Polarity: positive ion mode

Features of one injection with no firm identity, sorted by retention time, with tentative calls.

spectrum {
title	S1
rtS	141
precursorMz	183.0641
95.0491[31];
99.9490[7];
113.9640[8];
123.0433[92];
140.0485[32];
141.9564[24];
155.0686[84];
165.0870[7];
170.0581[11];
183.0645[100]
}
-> [M+H]+ of C9H10O4; a weak lead is Syringaldehyde, COc1cc(C=O)cc(OC)c1O or something close to it. This scan alone may not settle the call.
Candidates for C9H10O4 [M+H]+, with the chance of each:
  Syringaldehyde, COc1cc(C=O)cc(OC)c1O, p=0.23
  2,5-dimethoxy-4-oxocyclohexa-1,5-diene-1-carbaldehyde, COC1=CC(C=O)=C(OC)CC1=O, p=0.16
  COC1=C(OC)C2OC2(C=O)C=C1, p=0.11
  3,4-Dimethoxy-5-hydroxybenzaldehyde, COc1cc(C=O)cc(O)c1OC, p=0.06
  2-hydroxy-4,6-dimethoxybenzaldehyde, COc1cc(O)c(C=O)c(OC)c1, p=0.05
  none of these, p=0.39

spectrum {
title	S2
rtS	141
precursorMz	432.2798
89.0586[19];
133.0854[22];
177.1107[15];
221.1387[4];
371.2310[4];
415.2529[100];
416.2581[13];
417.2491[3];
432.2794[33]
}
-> Likely Nonaethylene glycol, OCCOCCOCCOCCOCCOCCOCCOCCOCCO (C18H38O10, [M+NH4]+). Likely class: Organooxygen compounds.
Candidates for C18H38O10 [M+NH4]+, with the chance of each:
  Nonaethylene glycol, OCCOCCOCCOCCOCCOCCOCCOCCOCCO, p=0.87
  none of these, p=0.13

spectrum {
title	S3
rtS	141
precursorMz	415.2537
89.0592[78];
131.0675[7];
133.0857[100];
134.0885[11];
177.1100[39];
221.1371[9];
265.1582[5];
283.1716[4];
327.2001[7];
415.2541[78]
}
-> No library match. Formula: undetermined. Low-mass fragments fit 133.0857 C6H13O3+, 89.0592 C4H9O2+. Possible markers: 133.0857 (polyethylene glycol unit), 89.0592 (polyethylene glycol unit).
